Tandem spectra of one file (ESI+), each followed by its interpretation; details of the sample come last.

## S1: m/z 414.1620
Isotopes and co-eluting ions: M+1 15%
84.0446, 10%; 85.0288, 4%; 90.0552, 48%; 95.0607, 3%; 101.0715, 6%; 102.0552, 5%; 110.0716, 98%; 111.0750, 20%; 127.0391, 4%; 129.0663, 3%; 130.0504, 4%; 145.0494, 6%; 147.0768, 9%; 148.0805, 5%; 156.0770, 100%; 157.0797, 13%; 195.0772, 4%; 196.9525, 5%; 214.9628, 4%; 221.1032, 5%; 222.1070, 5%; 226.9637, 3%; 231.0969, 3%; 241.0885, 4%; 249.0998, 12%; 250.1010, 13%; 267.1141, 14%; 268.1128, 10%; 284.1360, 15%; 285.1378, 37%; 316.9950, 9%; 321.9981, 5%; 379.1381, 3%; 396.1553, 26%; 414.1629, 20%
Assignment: Best ion formula, uncertain: C16H24N5O8+. (p = 0.58). Observed at 0.7 min. Energy setting: 32.
Assigned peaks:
- 414.1629 = C16H24N5O8+ (precursor)
- 284.1360 = C11H18N5O4+ (C5H6O4 lost)
- 249.0998 = C13H15NO4+•
- 221.1032 = C10H13N4O2+ (C6H11NO6 lost)
- 156.0770 = C6H10N3O2+
- 147.0768 = C5H11N2O3+
- 145.0494 = C6H9O4+
- 130.0504 = C5H8NO3+
- 110.0716 = C5H8N3+
- 102.0552 = C4H8NO2+
- 101.0715 = C4H9N2O+
- 90.0552 = C3H8NO2+
- 85.0288 = C4H5O2+
- 84.0446 = C4H6NO+
Chance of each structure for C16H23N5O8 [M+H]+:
- NC(CCC(=O)O)C(=O)NC(CCC(=O)O)C(=O)NC(Cc1cnc[nH]1)C(=O)O (0.07)
- NC(Cc1cnc[nH]1)C(=O)NC(CCC(=O)O)C(=O)NC(CCC(=O)O)C(=O)O (0.05)
- NC(CCC(=O)NC(CCC(=O)O)C(=O)NC(Cc1cnc[nH]1)C(=O)O)C(=O)O (in silico) (0.04)
- NC(CCC(=O)NC(Cc1cnc[nH]1)C(=O)O)C(=O)NC(CCC(=O)O)C(=O)O (in silico) (0.03)
- none of these (0.81)

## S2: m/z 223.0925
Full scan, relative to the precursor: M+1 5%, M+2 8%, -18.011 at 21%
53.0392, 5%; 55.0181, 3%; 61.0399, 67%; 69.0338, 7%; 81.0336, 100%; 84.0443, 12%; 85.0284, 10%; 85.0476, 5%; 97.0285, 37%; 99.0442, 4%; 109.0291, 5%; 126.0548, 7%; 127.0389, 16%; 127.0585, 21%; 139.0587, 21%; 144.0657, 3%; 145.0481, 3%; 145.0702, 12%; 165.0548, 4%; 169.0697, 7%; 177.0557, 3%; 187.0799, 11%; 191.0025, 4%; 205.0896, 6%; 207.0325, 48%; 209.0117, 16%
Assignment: Best ion formula, uncertain: C7H15N2O6+. (p = 0.53). Observed at 0.7 min. Energy setting: 32.
Assigned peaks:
- 127.0389 = C6H7O3+ (CH8N2O3 lost)
- 126.0548 = C6H8NO2+ (CH7NO4 lost)
- 109.0291 = C6H5O2+ (CH10N2O4 lost)
- 97.0285 = C5H5O2+ (C2H10N2O4 lost)
- 85.0284 = C4H5O2+ (C3H10N2O4 lost)
- 84.0443 = C4H6NO+ (C3H9NO5 lost)
- 81.0336 = C5H5O+ (C2H10N2O5 lost)
- 69.0338 = C4H5O+ (C3H10N2O5 lost)
- 53.0392 = C4H5+ (C3H10N2O6 lost)

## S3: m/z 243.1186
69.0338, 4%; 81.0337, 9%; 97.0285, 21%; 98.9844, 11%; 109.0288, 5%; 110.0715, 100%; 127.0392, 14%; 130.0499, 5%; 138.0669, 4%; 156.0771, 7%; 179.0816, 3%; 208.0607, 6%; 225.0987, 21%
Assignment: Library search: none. Formula: undetermined. Low-mass fragments fit 156.0771 C6H10N3O2+, 110.0715 C5H8N3+. The spectrum may be mixed. Observed at 0.7 min. Energy setting: 32.

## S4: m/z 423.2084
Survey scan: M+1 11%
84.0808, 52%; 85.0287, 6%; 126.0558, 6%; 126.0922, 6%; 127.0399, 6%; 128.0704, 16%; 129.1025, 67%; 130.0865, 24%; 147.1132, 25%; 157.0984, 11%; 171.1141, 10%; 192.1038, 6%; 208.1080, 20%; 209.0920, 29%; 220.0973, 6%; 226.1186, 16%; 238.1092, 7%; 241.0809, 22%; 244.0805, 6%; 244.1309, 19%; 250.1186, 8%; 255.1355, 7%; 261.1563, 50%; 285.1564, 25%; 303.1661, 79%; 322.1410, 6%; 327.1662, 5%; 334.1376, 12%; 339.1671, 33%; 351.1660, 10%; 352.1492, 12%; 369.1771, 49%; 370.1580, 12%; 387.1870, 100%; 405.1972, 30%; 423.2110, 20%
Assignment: Best ion formula, uncertain: C16H31N4O9+. (p = 0.62). Observed at 0.7 min. Energy setting: 32.
Assigned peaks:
- 423.2110 = C16H31N4O9+ (precursor)
- 405.1972 = C16H29N4O8+ (H2O lost)
- 387.1870 = C16H27N4O7+ (2 H2O lost)
- 369.1771 = C16H25N4O6+ (3 H2O lost)
- 339.1671 = C15H23N4O5+ (CH8O4 lost)
- 334.1376 = C13H22N2O8+•
- 322.1410 = C15H20N3O5+ (CH11NO4 lost)
- 303.1661 = C12H23N4O5+ (C4H8O4 lost)
- 285.1564 = C12H21N4O4+ (C4H10O5 lost)
- 261.1563 = C10H21N4O4+ (C6H10O5 lost)
- 226.1186 = C10H16N3O3+ (C6H15NO6 lost)
- 220.0973 = C12H14NO3+
- 209.0920 = C10H13N2O3+
- 208.1080 = C10H14N3O2+
- 147.1132 = C6H15N2O2+
- 130.0865 = C6H12NO2+
- 129.1025 = C6H13N2O+
- 128.0704 = C6H10NO2+
- 127.0399 = C6H7O3+
- 126.0922 = C7H12NO+
- 126.0558 = C6H8NO2+
- 85.0287 = C4H5O2+
- 84.0808 = C5H10N+

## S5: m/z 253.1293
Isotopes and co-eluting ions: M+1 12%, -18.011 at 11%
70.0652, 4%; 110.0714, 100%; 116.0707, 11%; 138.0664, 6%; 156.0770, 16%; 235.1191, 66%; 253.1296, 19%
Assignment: Tentatively Histidylproline, NC(Cc1c[nH]cn1)C(=O)N1CCCC1C(=O)O or a related isomer (C11H16N4O3, [M+H]+). Class: Carboxylic acids and derivatives. (p = 0.54). Observed at 0.7 min. Energy setting: 32.
Assigned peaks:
- 253.1296 = C11H17N4O3+ (precursor)
- 235.1191 = C11H15N4O2+ (H2O lost)
- 156.0770 = C6H10N3O2+ (C5H7NO lost)
- 138.0664 = C6H8N3O+ (C5H9NO2 lost)
- 116.0707 = C5H10NO2+ (C6H7N3O lost)
- 110.0714 = C5H8N3+ (C6H9NO3 lost)
Chance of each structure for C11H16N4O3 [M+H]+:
- Histidylproline, NC(Cc1c[nH]cn1)C(=O)N1CCCC1C(=O)O (0.54)
- Pro-His, O=C(O)C(Cc1cnc[nH]1)NC(=O)C1CCCN1 (0.03)
- none of these (0.43)

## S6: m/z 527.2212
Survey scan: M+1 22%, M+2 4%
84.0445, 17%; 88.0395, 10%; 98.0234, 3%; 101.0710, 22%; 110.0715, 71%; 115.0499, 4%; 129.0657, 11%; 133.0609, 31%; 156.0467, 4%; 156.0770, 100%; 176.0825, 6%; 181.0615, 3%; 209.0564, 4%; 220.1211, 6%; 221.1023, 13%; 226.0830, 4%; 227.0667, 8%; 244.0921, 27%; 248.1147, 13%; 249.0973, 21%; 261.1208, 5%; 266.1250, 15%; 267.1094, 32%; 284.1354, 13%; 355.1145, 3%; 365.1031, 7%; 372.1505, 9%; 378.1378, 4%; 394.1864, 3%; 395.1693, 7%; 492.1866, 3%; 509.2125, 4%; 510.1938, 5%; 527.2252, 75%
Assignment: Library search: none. Formula: undetermined. Low-mass fragments fit 156.0770 C6H10N3O2+, 129.0657 C5H9N2O2+, 110.0715 C5H8N3+, 101.0710 C4H9N2O+, 88.0395 C3H6NO2+, 84.0445 C4H6NO+. Observed at 0.7 min. Energy setting: 32.

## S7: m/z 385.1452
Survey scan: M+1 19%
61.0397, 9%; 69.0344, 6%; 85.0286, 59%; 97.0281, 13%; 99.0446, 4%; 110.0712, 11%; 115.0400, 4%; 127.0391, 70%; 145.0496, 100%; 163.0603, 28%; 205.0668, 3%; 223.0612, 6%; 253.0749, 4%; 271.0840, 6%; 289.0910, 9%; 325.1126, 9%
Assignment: Best ion formula, uncertain: C13H25N2O11+. Class: Organooxygen compounds. (p = 0.63). Observed at 0.7 min. Energy setting: 32.
Assigned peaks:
- 325.1126 = C12H21O10+ (CH4N2O lost)
- 289.0910 = C12H17O8+ (CH8N2O3 lost)
- 223.0612 = C11H11O5+ (C2H14N2O6 lost)
- 163.0603 = C6H11O5+
- 145.0496 = C6H9O4+
- 127.0391 = C6H7O3+
- 97.0281 = C5H5O2+
- 85.0286 = C4H5O2+
- 69.0344 = C4H5O+

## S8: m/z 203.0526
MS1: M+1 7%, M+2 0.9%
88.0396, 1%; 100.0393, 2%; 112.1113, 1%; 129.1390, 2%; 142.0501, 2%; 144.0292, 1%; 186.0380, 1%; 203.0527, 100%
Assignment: Best ion formula, uncertain: C6H12NaO6+. A better scan would help confirm this. Observed at 0.7 min. Energy setting: 32.

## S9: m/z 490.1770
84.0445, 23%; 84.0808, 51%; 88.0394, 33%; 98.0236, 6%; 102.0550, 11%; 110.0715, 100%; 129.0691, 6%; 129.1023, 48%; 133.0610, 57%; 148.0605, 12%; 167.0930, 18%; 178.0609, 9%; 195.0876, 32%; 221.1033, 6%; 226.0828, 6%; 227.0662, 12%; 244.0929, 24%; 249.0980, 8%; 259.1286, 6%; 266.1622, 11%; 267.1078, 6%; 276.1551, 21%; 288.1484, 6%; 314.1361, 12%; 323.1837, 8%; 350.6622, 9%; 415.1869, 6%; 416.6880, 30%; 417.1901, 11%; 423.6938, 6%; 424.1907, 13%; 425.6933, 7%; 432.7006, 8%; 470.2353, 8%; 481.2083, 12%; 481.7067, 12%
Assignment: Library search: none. Formula: undetermined. Low-mass fragments fit 167.0930 C7H11N4O+, 148.0605 C5H10NO4+, 129.1023 C6H13N2O+, 110.0715 C5H8N3+, 102.0550 C4H8NO2+, 98.0236 C4H4NO2+, 88.0394 C3H6NO2+, 84.0808 C5H10N+, 84.0445 C4H6NO+. The spectrum may be mixed. Observed at 0.7 min. Energy setting: 32.

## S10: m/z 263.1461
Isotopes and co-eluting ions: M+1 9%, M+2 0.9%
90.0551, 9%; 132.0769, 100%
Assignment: The ion is C8H19N6O4+. Class: Carboxylic acids and derivatives. (p = 1.00). Observed at 0.7 min. Energy setting: 32.
Assigned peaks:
- 132.0769 = C4H10N3O2+ (C4H9N3O2 lost)
- 90.0551 = C3H8NO2+ (C5H11N5O2 lost)

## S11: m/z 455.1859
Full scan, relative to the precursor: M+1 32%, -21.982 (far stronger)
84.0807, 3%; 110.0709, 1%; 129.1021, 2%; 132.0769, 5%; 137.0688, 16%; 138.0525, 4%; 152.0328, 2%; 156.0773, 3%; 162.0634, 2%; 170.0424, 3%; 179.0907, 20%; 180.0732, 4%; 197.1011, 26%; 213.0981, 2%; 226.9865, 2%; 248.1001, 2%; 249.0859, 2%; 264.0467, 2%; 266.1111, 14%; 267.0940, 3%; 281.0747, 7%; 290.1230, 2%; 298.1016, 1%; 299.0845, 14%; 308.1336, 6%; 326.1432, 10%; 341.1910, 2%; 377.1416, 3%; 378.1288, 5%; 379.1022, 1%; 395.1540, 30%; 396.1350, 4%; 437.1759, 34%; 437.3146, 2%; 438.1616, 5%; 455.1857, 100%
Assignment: Tentatively glutamylglutamylarginine, NC(N)=NCCCC(NC(=O)C(CCC(=O)O)NC(=O)C(N)CCC(=O)O)C(=O)O or a related isomer (C16H28N6O8, [M+Na]+). (p = 0.50). Observed at 0.7 min. Energy setting: 32.
Assigned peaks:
- 455.1857 = C16H28N6NaO8+ (precursor)
- 438.1616 = C16H25N5NaO8+ (NH3 lost)
- 437.1759 = C16H26N6NaO7+ (H2O lost)
- 395.1540 = C15H24N4NaO7+ (CH4N2O lost)
- 378.1288 = C15H21N3NaO7+ (CH7N3O lost)
- 377.1416 = C12H21N6O8+ (C4H7Na lost)
- 341.1910 = C12H26N6NaO4+ (C4H2O4 lost)
- 326.1432 = C11H21N5NaO5+ (C5H7NO3 lost)
- 299.0845 = C10H16N2NaO7+ (C6H12N4O lost)
- 298.1016 = C10H17N3NaO6+ (C6H11N3O2 lost)
- 281.0747 = C10H14N2NaO6+ (C6H14N4O2 lost)
- 267.0940 = C7H15N4O7+ (C9H13N2NaO lost)
- 266.1111 = C10H17N3NaO4+ (C6H11N3O4 lost)
- 264.0467 = C7H10N3O8+ (C9H18N3Na lost)
- 213.0981 = C8H13N4O3+
- 197.1011 = C6H14N4NaO2+
- 170.0424 = C5H9NNaO4+
- 162.0634 = C6H9N3NaO+
- 156.0773 = C6H10N3O2+
- 138.0525 = C5H9NNaO2+
- 137.0688 = C5H10N2NaO+
- 132.0769 = C4H10N3O2+
- 129.1021 = C6H13N2O+
- 110.0709 = C5H8N3+
- 84.0807 = C5H10N+
Chance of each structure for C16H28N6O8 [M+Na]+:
- glutamylglutamylarginine, NC(N)=NCCCC(NC(=O)C(CCC(=O)O)NC(=O)C(N)CCC(=O)O)C(=O)O (0.13)
- none of these (0.87)

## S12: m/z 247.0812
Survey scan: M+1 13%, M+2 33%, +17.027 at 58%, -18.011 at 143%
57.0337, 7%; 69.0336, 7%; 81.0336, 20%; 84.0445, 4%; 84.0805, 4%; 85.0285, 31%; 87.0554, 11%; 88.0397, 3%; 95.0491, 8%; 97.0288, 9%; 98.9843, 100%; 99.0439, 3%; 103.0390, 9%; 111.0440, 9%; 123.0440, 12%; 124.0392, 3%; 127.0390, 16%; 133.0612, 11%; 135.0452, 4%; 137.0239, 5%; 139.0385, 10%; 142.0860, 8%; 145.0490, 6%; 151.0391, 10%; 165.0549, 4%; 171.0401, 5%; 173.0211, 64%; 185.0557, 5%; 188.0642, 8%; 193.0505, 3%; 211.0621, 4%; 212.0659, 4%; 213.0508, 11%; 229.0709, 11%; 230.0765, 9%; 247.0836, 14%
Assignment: Best ion formula, uncertain: C10H15O7+. Some main peaks are unassigned, so the spectrum may be mixed. Observed at 0.7 min. Energy setting: 32.

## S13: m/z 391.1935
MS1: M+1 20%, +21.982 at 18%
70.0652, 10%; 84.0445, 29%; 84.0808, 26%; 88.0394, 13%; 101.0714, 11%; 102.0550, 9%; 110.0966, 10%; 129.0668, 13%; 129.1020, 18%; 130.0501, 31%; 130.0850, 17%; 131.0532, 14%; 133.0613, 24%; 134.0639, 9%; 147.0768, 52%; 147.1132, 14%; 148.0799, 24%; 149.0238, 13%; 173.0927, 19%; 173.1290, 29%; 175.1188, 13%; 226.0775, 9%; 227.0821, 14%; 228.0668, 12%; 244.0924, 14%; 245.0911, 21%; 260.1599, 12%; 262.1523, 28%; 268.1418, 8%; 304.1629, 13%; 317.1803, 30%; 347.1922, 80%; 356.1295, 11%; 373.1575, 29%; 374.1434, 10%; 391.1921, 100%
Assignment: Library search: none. Formula: undetermined. Low-mass fragments fit 173.1290 C8H17N2O2+, 173.0927 C7H13N2O3+, 147.1132 C6H15N2O2+, 147.0768 C5H11N2O3+, 130.0501 C5H8NO3+, 129.1020 C6H13N2O+, 110.0966 C7H12N+, 102.0550 C4H8NO2+, 101.0714 C4H9N2O+, 88.0394 C3H6NO2+, 84.0808 C5H10N+, 84.0445 C4H6NO+, 70.0652 C4H8N+. Observed at 0.7 min. Energy setting: 32.

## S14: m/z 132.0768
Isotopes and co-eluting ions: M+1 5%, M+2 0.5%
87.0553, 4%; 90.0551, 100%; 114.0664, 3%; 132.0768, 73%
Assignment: [M+H]+ of C4H9N3O2, probably Creatine, CN(CC(=O)O)C(=N)N. Class: Carboxylic acids and derivatives. (p = 0.86). Observed at 0.7 min. Energy setting: 32.
Assigned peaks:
- 132.0768 = C4H10N3O2+ (precursor)
- 90.0551 = C3H8NO2+ (CH2N2 lost)
Chance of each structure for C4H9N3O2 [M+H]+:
- Creatine, CN(CC(=O)O)C(=N)N (0.86)
- none of these (0.14)

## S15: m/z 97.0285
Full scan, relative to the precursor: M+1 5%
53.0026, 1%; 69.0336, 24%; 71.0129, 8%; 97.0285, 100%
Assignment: Likely formula C5H4O2 ([M+H]+, ion C5H5O2+). (p = 0.87). Observed at 0.7 min. Energy setting: 32.
Assigned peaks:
- 97.0285 = C5H5O2+ (precursor)
- 71.0129 = C3H3O2+ (C2H2 lost)
- 69.0336 = C4H5O+ (CO lost)
- 53.0026 = C3HO+ (C2H4O lost)
Chance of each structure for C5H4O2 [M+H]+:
- 4-Pyrone, O=c1ccocc1 (0.14)
- 2,5-dioxabicyclo[4.1.0]hepta-1(6),3-diene, C1=COC2=C(C2)O1 (0.05)
- none of these (0.81)

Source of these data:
Species: Homo sapiens
Acquired on: Thermo Q Exactive HF-X Orbitrap
Material: seminal plasma
Birth outcome: Not-live birth
Clinical group: low semen quality
Sample: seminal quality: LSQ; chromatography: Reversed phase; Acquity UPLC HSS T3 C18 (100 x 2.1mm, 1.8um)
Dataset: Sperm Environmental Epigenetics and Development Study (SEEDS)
